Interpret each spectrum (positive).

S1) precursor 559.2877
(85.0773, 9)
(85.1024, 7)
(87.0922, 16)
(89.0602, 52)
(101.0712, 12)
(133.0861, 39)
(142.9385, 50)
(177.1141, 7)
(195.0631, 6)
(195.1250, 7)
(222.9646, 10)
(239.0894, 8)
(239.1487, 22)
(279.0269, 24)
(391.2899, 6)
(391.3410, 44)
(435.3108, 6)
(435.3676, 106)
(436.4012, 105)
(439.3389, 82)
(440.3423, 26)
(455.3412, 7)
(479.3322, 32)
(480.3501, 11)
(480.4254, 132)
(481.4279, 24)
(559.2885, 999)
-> Precursor loses SO3 to 479.3322. Small ions: 133.0861 C6H13O3+, 101.0712 C4H9N2O+, 89.0602 C4H9O2+, 87.0922 C4H11N2+. Often a marker: 133.0861 (polyethylene glycol unit), 89.0602 (polyethylene glycol unit); isomers are possible. Observed at 6.1 min.

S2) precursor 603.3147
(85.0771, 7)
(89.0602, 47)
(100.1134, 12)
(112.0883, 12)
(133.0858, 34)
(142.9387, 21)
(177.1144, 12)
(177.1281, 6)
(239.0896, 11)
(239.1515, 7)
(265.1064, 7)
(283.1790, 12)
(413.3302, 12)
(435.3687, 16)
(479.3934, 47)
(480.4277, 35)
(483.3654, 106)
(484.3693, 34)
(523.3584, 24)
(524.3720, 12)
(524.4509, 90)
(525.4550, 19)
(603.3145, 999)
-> Precursor loses SO3 to 523.3584. Small ions: 133.0858 C6H13O3+, 89.0602 C4H9O2+. Often a marker: 133.0858 (polyethylene glycol unit), 89.0602 (polyethylene glycol unit); isomers are possible. Observed at 6.1 min.

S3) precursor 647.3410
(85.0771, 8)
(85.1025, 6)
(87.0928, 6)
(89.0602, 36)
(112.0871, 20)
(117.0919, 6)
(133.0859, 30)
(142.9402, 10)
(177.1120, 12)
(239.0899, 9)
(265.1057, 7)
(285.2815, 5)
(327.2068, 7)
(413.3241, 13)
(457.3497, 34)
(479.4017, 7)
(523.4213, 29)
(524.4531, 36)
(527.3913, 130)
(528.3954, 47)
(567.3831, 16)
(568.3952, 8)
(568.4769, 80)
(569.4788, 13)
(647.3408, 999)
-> Small ions: 133.0859 C6H13O3+, 112.0871 C5H10N3+, 89.0602 C4H9O2+. Often a marker: 133.0859 (polyethylene glycol unit), 89.0602 (polyethylene glycol unit); isomers are possible. Observed at 6.1 min.

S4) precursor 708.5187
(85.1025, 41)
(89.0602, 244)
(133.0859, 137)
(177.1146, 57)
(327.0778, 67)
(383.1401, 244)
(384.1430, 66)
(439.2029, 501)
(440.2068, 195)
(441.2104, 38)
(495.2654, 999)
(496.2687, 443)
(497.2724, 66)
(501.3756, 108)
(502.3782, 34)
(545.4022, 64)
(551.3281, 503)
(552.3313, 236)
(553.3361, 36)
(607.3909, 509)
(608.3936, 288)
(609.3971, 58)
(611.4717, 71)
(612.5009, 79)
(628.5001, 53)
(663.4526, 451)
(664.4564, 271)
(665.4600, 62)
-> Small ions: 133.0859 C6H13O3+, 89.0602 C4H9O2+. Often a marker: 89.0602 (polyethylene glycol unit); isomers are possible. Observed at 6.1 min.

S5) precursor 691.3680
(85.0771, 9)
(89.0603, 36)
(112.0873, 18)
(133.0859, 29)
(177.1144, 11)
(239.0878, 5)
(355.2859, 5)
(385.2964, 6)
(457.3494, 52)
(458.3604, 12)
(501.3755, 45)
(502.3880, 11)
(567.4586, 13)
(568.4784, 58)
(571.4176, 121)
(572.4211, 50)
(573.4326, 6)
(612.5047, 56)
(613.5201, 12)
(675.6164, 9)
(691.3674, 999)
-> Small ions: 133.0859 C6H13O3+, 112.0873 C5H10N3+, 89.0603 C4H9O2+. Often a marker: 133.0859 (polyethylene glycol unit), 89.0603 (polyethylene glycol unit); isomers are possible. Observed at 6.1 min.

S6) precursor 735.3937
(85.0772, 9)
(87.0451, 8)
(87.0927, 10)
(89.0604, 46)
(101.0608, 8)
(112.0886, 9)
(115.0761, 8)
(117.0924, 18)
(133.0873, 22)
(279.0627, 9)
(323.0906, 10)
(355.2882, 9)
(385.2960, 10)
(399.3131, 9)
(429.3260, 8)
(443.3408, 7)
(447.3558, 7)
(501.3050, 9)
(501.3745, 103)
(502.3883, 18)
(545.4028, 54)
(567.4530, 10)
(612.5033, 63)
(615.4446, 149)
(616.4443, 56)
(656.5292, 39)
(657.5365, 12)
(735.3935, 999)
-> Small ions: 115.0761 C6H11O2+, 89.0604 C4H9O2+. Often a marker: 89.0604 (polyethylene glycol unit); isomers are possible. Observed at 6.1 min.

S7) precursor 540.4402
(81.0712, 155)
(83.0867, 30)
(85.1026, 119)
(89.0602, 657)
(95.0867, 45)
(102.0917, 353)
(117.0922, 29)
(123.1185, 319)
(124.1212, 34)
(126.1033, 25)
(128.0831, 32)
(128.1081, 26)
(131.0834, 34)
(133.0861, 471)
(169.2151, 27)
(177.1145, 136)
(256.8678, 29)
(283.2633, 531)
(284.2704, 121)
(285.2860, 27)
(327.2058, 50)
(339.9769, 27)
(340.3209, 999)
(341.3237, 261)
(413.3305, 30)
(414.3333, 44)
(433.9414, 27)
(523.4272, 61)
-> Small ions: 133.0861 C6H13O3+, 102.0917 C5H12NO+, 89.0602 C4H9O2+. Often a marker: 133.0861 (polyethylene glycol unit), 89.0602 (polyethylene glycol unit); isomers are possible. Observed at 6.2 min.

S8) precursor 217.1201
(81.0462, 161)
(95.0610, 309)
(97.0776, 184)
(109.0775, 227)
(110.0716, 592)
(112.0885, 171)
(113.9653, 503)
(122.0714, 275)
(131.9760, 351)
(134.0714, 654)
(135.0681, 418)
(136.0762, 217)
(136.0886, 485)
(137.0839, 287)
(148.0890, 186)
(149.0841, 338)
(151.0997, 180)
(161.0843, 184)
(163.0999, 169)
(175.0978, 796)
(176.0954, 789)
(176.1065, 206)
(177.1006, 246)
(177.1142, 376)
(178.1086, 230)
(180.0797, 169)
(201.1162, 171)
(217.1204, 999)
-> Ion formula probably C10H13N6+. The call may need more than this one scan. Observed at 6.2 min.

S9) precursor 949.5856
(251.0465, 397) [C12H12O4P+]
(252.0498, 49)
(307.1090, 565) [C16H20O4P+]
(308.1123, 92)
(363.1716, 999)
(364.1749, 223)
(419.2342, 435)
(420.2375, 122)
(475.2968, 170)
(476.3002, 56)
-> Ion formula probably C56H87O8P2+. Observed at 6.4 min.
Possible structures for C28H43O4P [2M+H]+ (probability): 30% bis(2,4-ditert-butylphenyl) hydrogen phosphate, CC(C)(C)c1ccc(OP(=O)(O)Oc2ccc(C(C)(C)C)cc2C(C)(C)C)c(C(C)(C)C)c1; 70% not listed

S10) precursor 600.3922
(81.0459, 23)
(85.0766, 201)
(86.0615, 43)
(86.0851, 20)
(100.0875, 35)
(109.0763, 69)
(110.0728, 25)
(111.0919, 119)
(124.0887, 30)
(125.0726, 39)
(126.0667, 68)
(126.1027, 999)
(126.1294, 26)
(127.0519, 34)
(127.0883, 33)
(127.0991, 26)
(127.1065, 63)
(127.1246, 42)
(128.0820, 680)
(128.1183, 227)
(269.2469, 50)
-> Small ions: 128.1183 C6H14N3+, 128.0820 C5H10N3O+, 126.1027 C6H12N3+, 126.0667 C5H8N3O+, 111.0919 C6H11N2+, 109.0763 C6H9N2+, 85.0766 C4H9N2+. Observed at 6.5 min.

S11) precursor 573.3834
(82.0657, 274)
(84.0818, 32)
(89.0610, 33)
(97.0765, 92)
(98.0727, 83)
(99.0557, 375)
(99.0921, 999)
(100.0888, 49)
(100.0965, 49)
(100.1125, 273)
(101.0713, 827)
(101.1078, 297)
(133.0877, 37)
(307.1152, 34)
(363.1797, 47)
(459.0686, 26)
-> Candidate ion formulas, none certain: C40H49N2O+ 0.37. Small ions: 101.1078 C5H13N2+, 101.0713 C4H9N2O+, 100.1125 C6H14N+, 99.0921 C5H11N2+, 99.0557 C4H7N2O+, 97.0765 C5H9N2+, 82.0657 C5H8N+. Observed at 6.5 min.

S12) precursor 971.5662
(441.2159, 105) [C17H40NaO7P2+]
(442.2263, 30)
(497.1771, 27)
(497.2102, 36)
(497.2787, 999)
(498.2821, 296)
-> Tentatively bis(2,4-ditert-butylphenyl) hydrogen phosphate, CC(C)(C)c1ccc(OP(=O)(O)Oc2ccc(C(C)(C)C)cc2C(C)(C)C)c(C(C)(C)C)c1 (C28H43O4P, [2M+Na]+). Another ion of the same compound would help confirm this. Observed at 6.5 min.

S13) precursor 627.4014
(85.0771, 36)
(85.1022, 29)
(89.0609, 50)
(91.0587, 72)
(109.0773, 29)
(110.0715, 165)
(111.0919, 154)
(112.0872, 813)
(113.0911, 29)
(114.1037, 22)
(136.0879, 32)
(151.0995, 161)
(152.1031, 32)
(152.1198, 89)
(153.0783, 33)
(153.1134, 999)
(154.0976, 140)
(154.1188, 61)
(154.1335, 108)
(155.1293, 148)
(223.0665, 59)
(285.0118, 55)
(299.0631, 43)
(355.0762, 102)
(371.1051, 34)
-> Small ions: 155.1293 C7H15N4+, 154.0976 C7H12N3O+, 153.1134 C7H13N4+, 112.0872 C5H10N3+, 111.0919 C6H11N2+, 110.0715 C5H8N3+. Often a marker: 110.0715 (histidine immonium); isomers are possible. Observed at 6.5 min.

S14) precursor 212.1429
(81.0457, 31)
(88.0763, 104)
(91.0298, 40)
(91.0547, 999) [C7H7+ benzyl/tropylium]
(92.0589, 92)
(95.0614, 29)
(95.0865, 51) [C7H11+]
(110.0724, 59)
(111.0933, 67)
(112.0882, 52)
(120.0809, 120) [C8H10N+ (C7H8 lost)]
(122.0715, 117)
(124.0876, 47)
(126.0675, 35)
(130.0627, 66)
(132.0557, 212)
(146.0730, 62)
(153.0549, 29)
(170.0582, 85)
(171.0665, 114)
(172.0614, 36)
(172.0759, 179)
(173.0820, 324)
(174.0921, 60)
(181.1011, 125) [C14H13+ (CH5N lost)]
(187.1001, 59)
(190.0063, 58)
(212.1429, 572) [C15H18N+ precursor]
-> Likely dibemethine, CN(Cc1ccccc1)Cc1ccccc1 (C15H17N, [M+H]+). Observed at 7.3 min.
Possible structures for C15H17N [M+H]+ (probability): 76% dibemethine, CN(Cc1ccccc1)Cc1ccccc1; 24% not listed

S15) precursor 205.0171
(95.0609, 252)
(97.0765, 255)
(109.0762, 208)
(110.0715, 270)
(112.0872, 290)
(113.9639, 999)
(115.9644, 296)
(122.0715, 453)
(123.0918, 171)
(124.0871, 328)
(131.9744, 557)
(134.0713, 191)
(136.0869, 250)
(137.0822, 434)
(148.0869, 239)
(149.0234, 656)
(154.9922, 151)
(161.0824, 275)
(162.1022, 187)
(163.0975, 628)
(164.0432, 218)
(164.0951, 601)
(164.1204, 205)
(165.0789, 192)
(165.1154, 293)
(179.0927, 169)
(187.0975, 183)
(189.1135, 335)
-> Probably not a sample metabolite as such: iron adduct ion, FeC7H9N4+. A better scan would help confirm this. Observed at 7.4 min.

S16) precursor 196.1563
(83.0610, 169) [C4H7N2+]
(85.0766, 326) [C4H9N2+]
(91.0549, 116)
(95.0608, 117) [C5H7N2+]
(97.0765, 264) [C5H9N2+ (C4H9N3 lost)]
(109.0764, 152) [C6H9N2+ (C3H9N3 lost)]
(110.0716, 901) [C5H8N3+ (C4H10N2 lost)]
(111.0919, 369) [C6H11N2+ (C3H7N3 lost)]
(112.0872, 999) [C5H10N3+ (C4H8N2 lost)]
(113.0838, 150)
(113.1078, 125) [C6H13N2+ (C3H5N3 lost)]
(114.1029, 172) [C5H12N3+ (C4H6N2 lost)]
(124.0870, 137) [C6H10N3+ (C3H8N2 lost)]
(136.0873, 127) [C7H10N3+ (C2H8N2 lost)]
(137.0837, 254)
(137.1090, 185)
(138.0663, 112)
(138.1024, 440) [C7H12N3+ (C2H6N2 lost)]
(150.1044, 103)
(151.0978, 785) [C7H11N4+ (C2H7N lost)]
(152.1202, 107)
(153.1151, 132)
(154.0992, 106)
(154.1339, 111) [C8H16N3+ (CH2N2 lost)]
(155.0924, 247)
(179.0928, 364)
(179.1291, 343) [C9H15N4+ (NH3 lost)]
(196.1560, 538) [C9H18N5+ precursor]
-> Ion formula probably C9H18N5+. Observed at 7.6 min.

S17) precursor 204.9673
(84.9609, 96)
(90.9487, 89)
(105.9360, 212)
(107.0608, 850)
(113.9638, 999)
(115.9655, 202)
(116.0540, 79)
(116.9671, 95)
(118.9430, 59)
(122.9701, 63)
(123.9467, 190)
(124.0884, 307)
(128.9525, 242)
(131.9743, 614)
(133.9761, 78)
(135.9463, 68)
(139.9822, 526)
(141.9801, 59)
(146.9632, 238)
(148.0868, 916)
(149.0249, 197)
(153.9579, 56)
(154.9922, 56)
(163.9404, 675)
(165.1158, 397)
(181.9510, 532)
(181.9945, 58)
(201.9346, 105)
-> Reads as inorganic or metal-containing ion. Observed at 8.1 min.

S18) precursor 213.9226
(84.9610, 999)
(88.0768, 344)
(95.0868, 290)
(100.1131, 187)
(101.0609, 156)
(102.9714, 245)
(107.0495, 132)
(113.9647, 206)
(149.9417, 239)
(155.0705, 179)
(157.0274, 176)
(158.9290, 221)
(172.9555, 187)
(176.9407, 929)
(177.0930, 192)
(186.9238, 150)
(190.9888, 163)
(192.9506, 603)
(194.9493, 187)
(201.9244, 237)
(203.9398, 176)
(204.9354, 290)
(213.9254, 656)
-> Reads as inorganic or metal-containing ion. Observed at 8.2 min.

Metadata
Organism or sample type: Homo sapiens
Mass spectrometer: Q Exactive
Preparation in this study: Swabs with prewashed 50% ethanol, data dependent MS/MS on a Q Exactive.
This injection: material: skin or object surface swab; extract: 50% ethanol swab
Data set: MS Group 4 Person 4.1 through 4.4
